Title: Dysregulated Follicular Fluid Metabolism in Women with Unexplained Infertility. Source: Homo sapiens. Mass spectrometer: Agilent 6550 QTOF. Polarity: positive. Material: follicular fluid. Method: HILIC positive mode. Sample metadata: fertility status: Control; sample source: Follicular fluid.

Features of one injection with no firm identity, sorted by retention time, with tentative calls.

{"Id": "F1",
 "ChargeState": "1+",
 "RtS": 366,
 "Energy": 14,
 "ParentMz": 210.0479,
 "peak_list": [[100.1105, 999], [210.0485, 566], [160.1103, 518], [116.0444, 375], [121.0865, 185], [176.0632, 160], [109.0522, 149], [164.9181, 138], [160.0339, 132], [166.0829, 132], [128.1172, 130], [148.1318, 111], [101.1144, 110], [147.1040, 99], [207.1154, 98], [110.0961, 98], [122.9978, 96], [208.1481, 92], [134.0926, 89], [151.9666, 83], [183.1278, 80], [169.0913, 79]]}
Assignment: No formula scored well. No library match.

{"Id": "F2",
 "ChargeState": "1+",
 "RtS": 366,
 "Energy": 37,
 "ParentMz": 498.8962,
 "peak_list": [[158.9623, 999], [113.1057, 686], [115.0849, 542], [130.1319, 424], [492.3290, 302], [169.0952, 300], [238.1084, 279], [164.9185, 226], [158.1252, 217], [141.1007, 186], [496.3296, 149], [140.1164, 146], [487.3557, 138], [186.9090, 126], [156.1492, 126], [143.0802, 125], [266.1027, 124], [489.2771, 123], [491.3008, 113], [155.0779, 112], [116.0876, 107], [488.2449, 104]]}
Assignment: By mass alone: 143.0802 C6H11N2O2+, 140.1164 C7H14N3+, 130.1319 C6H16N3+, 115.0849 C5H11N2O+, 113.1057 C6H13N2+. No formula scored well. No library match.

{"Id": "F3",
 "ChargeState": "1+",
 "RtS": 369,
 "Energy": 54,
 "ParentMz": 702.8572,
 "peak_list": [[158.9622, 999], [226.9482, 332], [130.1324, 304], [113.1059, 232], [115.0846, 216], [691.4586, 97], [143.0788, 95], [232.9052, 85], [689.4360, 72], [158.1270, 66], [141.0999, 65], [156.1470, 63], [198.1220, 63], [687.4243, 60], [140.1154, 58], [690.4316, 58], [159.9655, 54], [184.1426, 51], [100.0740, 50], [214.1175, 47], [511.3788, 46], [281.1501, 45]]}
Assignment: By mass alone: 158.1270 C7H16N3O+, 130.1324 C6H16N3+, 113.1059 C6H13N2+. No formula scored well. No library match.

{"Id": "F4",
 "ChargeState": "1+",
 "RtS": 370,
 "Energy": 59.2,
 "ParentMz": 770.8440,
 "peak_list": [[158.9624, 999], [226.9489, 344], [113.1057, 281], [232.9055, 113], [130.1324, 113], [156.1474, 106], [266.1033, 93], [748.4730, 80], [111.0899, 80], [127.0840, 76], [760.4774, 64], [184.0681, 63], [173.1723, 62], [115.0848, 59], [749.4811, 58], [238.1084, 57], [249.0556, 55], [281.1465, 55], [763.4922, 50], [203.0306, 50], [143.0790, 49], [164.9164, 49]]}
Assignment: By mass alone: 156.1474 C8H18N3+, 130.1324 C6H16N3+, 115.0848 C5H11N2O+, 113.1057 C6H13N2+, 111.0899 C6H11N2+. No formula scored well. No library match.

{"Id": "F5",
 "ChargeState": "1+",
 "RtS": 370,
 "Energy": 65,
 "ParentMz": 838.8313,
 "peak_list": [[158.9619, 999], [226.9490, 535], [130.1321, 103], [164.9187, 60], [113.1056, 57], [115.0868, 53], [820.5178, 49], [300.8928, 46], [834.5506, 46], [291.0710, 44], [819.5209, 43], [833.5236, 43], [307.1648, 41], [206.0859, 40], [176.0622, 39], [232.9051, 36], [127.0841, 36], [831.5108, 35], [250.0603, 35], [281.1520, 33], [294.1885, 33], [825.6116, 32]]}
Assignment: Probably not a sample metabolite as such: salt cluster ion, C12O12F18Na7+. This scan alone may not settle the call.

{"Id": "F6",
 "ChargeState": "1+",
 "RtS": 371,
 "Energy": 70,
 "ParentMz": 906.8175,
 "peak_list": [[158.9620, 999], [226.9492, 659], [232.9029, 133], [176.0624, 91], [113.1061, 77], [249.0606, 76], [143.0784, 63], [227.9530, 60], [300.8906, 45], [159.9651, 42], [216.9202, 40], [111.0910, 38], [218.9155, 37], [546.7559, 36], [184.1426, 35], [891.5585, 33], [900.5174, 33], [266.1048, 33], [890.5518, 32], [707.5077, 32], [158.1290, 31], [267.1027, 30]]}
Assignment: Probably not a sample metabolite as such: salt cluster ion, C13H9O22F6Na12+.

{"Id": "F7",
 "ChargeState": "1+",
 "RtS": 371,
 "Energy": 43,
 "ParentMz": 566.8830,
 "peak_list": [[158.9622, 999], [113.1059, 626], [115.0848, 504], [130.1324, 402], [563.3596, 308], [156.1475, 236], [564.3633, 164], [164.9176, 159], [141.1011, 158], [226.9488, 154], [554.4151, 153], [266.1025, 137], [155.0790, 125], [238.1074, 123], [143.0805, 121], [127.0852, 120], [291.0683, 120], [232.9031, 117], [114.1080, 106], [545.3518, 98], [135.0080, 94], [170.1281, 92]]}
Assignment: By mass alone: 156.1475 C8H18N3+, 130.1324 C6H16N3+, 115.0848 C5H11N2O+, 113.1059 C6H13N2+. No formula scored well. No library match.

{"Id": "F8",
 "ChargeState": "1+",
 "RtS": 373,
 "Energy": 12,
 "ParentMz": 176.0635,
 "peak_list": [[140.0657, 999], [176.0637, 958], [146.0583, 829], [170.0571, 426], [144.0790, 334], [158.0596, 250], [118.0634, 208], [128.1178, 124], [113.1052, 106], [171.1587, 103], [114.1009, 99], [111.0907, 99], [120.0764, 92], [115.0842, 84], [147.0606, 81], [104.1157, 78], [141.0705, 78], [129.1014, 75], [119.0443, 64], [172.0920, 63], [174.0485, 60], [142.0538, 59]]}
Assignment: No formula scored well. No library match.

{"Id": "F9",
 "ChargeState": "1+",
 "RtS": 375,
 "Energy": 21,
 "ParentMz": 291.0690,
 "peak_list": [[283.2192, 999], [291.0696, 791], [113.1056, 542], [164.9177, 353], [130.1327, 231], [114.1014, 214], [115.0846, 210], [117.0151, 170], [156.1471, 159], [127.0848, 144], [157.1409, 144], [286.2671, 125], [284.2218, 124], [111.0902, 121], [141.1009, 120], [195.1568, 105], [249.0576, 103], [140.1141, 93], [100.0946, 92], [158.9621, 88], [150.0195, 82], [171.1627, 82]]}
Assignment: Mass differences fit C2H2O to 249.0576. By mass alone: 111.0902 C6H11N2+. No formula scored well. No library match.

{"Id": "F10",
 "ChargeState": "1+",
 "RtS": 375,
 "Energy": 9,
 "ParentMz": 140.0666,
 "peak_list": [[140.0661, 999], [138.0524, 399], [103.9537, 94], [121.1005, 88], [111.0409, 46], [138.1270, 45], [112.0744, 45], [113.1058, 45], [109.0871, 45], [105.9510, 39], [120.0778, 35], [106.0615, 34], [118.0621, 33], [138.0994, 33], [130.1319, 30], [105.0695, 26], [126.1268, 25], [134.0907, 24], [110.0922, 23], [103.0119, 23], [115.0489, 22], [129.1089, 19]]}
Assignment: Ion formula probably C5H11NNaO2+. This ion alone may not settle the call.

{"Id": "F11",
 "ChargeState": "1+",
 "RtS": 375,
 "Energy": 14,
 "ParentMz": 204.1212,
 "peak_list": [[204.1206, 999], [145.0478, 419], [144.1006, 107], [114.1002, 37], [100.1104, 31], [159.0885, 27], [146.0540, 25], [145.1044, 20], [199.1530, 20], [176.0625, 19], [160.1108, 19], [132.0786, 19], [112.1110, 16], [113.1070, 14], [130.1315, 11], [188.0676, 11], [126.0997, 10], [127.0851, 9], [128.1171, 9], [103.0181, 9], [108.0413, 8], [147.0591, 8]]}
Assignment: The ion is C9H18NO4+. This scan alone may not settle the call.
Peaks:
m/z 145.0478 C6H9O4+ loss of C3H9N
m/z 144.1006 C7H14NO2+ loss of C2H4O2
m/z 100.1104 C6H14N+

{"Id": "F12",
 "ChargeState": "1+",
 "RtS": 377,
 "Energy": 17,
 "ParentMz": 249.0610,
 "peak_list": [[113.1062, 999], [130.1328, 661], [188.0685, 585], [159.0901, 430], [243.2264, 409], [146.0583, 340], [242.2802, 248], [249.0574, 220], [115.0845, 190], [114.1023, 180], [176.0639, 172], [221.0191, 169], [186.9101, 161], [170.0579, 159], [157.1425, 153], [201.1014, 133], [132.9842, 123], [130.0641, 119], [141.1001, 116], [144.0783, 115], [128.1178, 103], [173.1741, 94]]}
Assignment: By mass alone: 130.0641 C9H8N+, 113.1062 C6H13N2+. No formula scored well. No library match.

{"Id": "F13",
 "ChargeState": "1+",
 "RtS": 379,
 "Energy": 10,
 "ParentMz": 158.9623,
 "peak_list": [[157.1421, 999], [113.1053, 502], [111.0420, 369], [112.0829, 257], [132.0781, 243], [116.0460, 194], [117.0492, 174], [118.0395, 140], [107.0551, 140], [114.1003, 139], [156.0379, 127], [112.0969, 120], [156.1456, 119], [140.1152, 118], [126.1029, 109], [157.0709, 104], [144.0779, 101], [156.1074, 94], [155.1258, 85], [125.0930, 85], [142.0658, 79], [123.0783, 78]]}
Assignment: No formula scored well. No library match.

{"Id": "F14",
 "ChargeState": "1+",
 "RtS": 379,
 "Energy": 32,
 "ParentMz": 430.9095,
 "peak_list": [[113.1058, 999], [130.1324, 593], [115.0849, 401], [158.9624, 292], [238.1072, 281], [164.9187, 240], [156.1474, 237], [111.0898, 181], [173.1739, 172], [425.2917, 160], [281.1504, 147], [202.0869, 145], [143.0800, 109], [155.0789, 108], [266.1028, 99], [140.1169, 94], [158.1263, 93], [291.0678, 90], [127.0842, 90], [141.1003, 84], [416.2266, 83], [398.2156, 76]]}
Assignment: By mass alone: 173.1739 C8H21N4+, 156.1474 C8H18N3+, 143.0800 C6H11N2O2+, 140.1169 C7H14N3+, 130.1324 C6H16N3+, 115.0849 C5H11N2O+, 113.1058 C6H13N2+. No formula scored well. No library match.

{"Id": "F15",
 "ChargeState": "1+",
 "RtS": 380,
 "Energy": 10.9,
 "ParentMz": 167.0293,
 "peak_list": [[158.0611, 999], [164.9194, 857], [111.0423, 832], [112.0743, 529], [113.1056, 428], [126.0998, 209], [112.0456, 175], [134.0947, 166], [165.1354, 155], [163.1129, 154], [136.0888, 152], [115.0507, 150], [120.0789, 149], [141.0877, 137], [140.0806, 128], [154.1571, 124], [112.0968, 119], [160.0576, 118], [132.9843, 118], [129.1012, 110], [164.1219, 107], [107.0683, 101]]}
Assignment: No formula scored well. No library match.

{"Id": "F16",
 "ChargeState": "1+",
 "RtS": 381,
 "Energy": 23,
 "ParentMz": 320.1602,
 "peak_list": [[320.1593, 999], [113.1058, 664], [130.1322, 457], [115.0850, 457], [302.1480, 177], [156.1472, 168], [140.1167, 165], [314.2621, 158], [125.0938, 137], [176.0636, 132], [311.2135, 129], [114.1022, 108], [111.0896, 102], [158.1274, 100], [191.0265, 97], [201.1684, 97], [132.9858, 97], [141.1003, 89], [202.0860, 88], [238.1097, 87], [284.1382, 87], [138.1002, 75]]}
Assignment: Mass differences fit 2 H2O to 284.1382. By mass alone: 158.1274 C7H16N3O+, 140.1167 C7H14N3+, 130.1322 C6H16N3+, 115.0850 C5H11N2O+, 113.1058 C6H13N2+. No formula scored well. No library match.

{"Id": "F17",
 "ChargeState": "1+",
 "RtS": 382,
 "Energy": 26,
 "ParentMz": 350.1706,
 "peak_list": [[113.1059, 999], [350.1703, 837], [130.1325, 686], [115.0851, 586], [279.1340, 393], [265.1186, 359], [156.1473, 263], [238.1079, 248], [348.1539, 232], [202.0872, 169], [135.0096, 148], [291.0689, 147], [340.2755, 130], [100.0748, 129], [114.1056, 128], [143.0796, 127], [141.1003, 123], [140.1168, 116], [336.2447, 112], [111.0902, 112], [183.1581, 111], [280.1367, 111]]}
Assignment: By mass alone: 156.1473 C8H18N3+, 143.0796 C6H11N2O2+, 140.1168 C7H14N3+, 130.1325 C6H16N3+, 115.0851 C5H11N2O+, 113.1059 C6H13N2+, 111.0902 C6H11N2+. Ranked ion formulas (unconfirmed): C14H28N3O5S+, score 0.15. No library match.

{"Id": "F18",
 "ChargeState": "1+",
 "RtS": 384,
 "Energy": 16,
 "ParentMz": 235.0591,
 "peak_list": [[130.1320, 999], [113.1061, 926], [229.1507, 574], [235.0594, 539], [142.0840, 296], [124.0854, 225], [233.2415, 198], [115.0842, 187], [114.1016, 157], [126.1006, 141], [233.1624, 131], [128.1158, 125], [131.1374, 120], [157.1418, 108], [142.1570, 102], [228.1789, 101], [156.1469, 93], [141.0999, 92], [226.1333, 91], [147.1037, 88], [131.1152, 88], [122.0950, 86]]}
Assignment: By mass alone: 126.1006 C6H12N3+, 124.0854 C6H10N3+. No formula scored well. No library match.

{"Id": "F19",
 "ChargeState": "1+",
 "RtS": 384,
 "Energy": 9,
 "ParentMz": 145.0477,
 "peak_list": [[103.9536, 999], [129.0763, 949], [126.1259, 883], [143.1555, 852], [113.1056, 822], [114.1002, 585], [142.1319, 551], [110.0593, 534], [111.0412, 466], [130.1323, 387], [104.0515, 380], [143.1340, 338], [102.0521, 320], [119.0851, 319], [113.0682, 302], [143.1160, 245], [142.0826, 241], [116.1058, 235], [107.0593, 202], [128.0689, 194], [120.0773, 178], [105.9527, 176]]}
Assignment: The ion is C6H9O4+. May be an in-source fragment.

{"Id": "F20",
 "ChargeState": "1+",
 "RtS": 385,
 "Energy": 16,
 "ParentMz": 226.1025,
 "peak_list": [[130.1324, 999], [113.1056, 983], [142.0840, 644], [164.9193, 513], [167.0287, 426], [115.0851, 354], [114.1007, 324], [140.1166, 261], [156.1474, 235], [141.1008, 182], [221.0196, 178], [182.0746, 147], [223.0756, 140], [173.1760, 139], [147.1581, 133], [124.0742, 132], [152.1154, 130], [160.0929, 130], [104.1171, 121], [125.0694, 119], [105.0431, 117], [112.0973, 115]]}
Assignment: Ion formula probably C9H17NNaO4+. This ion alone may not settle the call. Much of the strong signal is not assigned to this ion.

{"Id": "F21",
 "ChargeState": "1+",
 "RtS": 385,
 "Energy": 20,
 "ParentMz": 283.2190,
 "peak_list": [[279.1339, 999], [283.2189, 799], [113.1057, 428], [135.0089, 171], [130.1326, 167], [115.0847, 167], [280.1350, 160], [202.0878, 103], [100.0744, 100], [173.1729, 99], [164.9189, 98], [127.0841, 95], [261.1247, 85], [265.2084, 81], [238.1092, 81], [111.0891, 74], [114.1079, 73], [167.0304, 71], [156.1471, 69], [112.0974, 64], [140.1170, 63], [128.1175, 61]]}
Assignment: By mass alone: 130.1326 C6H16N3+, 113.1057 C6H13N2+. No formula scored well. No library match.

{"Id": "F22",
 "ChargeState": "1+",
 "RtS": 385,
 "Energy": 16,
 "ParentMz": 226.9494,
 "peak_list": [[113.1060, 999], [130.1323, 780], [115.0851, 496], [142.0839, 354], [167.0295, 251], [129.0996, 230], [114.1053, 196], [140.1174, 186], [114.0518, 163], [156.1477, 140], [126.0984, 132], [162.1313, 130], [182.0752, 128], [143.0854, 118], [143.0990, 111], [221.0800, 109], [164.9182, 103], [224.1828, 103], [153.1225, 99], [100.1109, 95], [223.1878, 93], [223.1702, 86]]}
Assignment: No formula scored well. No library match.
